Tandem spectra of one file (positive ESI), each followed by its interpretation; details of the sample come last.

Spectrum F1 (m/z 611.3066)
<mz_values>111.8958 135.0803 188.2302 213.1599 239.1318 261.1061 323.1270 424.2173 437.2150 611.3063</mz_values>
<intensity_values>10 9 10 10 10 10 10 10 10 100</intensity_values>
<ann>"" "C9H11O+" "" "" "" "C13H18NaO4+" "" "" "" "precursor"</ann>
Interpretation: Best ion formula, uncertain: C29H48NaO12+. RT = 5.0 min

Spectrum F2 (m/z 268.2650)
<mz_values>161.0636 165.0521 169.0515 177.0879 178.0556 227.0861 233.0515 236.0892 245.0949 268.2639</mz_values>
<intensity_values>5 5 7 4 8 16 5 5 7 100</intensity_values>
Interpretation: Best ion formula, uncertain: C17H34NO+. A better scan would help confirm this. RT = 5.2 min

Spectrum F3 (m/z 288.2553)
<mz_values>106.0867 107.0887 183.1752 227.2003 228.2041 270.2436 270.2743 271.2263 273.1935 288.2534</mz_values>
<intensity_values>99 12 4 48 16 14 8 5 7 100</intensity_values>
<ann>"C4H12NO2+" "" "C12H23O+" "C14H27O2+ (C2H7NO lost)" "" "C16H32NO2+ (H2O lost)" "" "C16H31O3+ (NH3 lost)" "" "precursor"</ann>
Interpretation: Tentatively Lauryl diethanolamide, CCCCCCCCCCCC(=O)N(CCO)CCO or a related isomer (C16H33NO3, [M+H]+). Class: Fatty Acyls. Estimated probability 0.65. RT = 5.2 min.
Possible structures for C16H33NO3 [M+H]+ (probability): Lauryl diethanolamide, CCCCCCCCCCCC(=O)N(CCO)CCO (0.65); something else (0.35)

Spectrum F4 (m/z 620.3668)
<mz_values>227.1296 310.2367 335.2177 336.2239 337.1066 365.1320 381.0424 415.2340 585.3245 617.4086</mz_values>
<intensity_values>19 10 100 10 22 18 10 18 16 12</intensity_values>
<ann>"" "C18H32NO3+" "C20H31O4+" "" "C20H17O5+" "" "" "C21H35O8+" "C30H49O11+ (H2O + NH3 lost)" ""</ann>
Interpretation: Best ion formula, uncertain: C30H54NO12+. RT = 5.2 min

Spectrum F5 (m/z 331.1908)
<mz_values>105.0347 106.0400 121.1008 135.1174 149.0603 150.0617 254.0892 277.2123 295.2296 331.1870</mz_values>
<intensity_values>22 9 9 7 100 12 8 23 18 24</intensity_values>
<ann>"C7H5O+" "" "C9H13+" "C10H15+" "C9H9O2+" "" "" "" "" "precursor"</ann>
Interpretation: Best ion formula, uncertain: C20H27O4+. Estimated probability 0.77. RT = 5.3 min

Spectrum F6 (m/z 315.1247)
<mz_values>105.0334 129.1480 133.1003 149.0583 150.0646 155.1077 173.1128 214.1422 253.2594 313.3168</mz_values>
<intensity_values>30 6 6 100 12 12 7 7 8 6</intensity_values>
<ann>"C7H5O+" "" "C10H13+" "C9H9O2+" "" "" "" "" "" ""</ann>
Interpretation: Tentatively Diethylene glycol dibenzoate, O=C(OCCOCCOC(=O)c1ccccc1)c1ccccc1 (C18H18O5, [M+H]+). Estimated probability 0.60. RT = 5.3 min.
Possible structures for C18H18O5 [M+H]+ (probability): Diethylene glycol dibenzoate, O=C(OCCOCCOC(=O)c1ccccc1)c1ccccc1 (0.60); something else (0.40)

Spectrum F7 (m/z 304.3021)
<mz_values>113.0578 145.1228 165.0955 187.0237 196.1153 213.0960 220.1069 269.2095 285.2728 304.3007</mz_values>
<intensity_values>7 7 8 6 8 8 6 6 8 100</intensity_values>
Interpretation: Best ion formula, uncertain: C21H38N+. A better scan would help confirm this. RT = 5.6 min

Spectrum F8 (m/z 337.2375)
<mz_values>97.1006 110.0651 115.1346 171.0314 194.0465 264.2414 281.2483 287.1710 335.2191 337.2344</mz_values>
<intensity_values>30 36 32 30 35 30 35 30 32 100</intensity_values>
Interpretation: Best ion formula, uncertain: C18H34NaO4+. This ion alone may not settle the call. RT = 5.6 min

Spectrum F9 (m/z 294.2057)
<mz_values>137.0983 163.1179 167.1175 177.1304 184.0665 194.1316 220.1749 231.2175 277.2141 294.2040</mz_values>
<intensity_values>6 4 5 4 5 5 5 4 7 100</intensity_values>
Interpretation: Ion formula C15H29NNaO3+; adduct and structure open. This ion alone may not settle the call. RT = 5.7 min

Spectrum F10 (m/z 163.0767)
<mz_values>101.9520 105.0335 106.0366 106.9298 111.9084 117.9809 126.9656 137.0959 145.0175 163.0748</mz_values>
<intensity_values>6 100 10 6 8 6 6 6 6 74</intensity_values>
<ann>"" "C7H5O+ (C3H6O lost)" "" "" "" "" "" "" "" "precursor"</ann>
Interpretation: Best ion formula, uncertain: C10H11O2+. Estimated probability 0.66. RT = 5.8 min.
Possible structures for C10H10O2 [M+H]+ (probability): Allyl benzoate, C=CCOC(=O)c1ccccc1 (0.32); Benzoylacetone, CC(=O)CC(=O)c1ccccc1 (0.05); something else (0.63)

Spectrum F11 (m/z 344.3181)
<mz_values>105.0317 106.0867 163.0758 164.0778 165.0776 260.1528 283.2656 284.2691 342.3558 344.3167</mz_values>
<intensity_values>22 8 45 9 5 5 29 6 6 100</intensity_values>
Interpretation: Best ion formula, uncertain: C20H42NO3+. RT = 5.9 min

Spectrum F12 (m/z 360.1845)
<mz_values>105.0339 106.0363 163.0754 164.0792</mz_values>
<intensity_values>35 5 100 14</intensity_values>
<ann>"C7H5O+" "" "C10H11O2+" ""</ann>
Interpretation: Likely Di(propylene glycol) dibenzoate, CC(COCC(C)OC(=O)c1ccccc1)OC(=O)c1ccccc1 or a close isomer (C20H22O5, [M+NH4]+). Class: Benzene and substituted derivatives. Estimated probability 0.83. RT = 5.9 min.
Possible structures for C20H22O5 [M+NH4]+ (probability): Di(propylene glycol) dibenzoate, CC(COCC(C)OC(=O)c1ccccc1)OC(=O)c1ccccc1 (0.31); 2-(2-benzoyloxypropoxy)propyl benzoate, CC(COC(=O)c1ccccc1)OCC(C)OC(=O)c1ccccc1 (0.14); 2-(1-benzoyloxypropan-2-yloxy)propyl benzoate, CC(COC(=O)c1ccccc1)OC(C)COC(=O)c1ccccc1 (0.06); 3-(3-benzoyloxypropoxy)propyl benzoate, O=C(OCCCOCCCOC(=O)c1ccccc1)c1ccccc1 (0.04); something else (0.45)

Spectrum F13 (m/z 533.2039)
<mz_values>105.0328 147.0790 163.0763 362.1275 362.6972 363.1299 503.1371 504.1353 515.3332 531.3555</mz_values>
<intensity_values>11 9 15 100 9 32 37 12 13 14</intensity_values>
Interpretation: Likely C#CCN(Cc1cc2c(=O)[nH]c(C)nc2cc1C)c1ccc(C(=O)NC(CCc2nn[nH]n2)C(=O)O)c(F)c1 (C26H25FN8O4, [M+H]+). Estimated probability 0.83. RT = 5.9 min.
Possible structures for C26H25FN8O4 [M+H]+ (probability): C#CCN(Cc1cc2c(=O)[nH]c(C)nc2cc1C)c1ccc(C(=O)NC(CCc2nn[nH]n2)C(=O)O)c(F)c1 (0.83); something else (0.17)

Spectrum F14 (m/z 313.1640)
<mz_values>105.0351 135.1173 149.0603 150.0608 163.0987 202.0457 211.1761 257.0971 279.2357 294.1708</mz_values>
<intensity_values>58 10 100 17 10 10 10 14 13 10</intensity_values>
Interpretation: Best ion formula, uncertain: C17H21N4O2+. A better scan would help confirm this. RT = 5.9 min

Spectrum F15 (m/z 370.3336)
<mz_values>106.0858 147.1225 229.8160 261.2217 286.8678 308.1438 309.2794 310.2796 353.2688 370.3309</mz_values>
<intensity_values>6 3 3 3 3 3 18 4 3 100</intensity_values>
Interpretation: Best ion formula, uncertain: C22H44NO3+. A better scan would help confirm this. RT = 6.0 min

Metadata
Sample origin: Homo sapiens
Mass spectrometer: maXis
Study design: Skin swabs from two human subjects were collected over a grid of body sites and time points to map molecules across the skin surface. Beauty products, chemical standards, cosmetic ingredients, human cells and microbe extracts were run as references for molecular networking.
This injection: material: skin swab
Dataset: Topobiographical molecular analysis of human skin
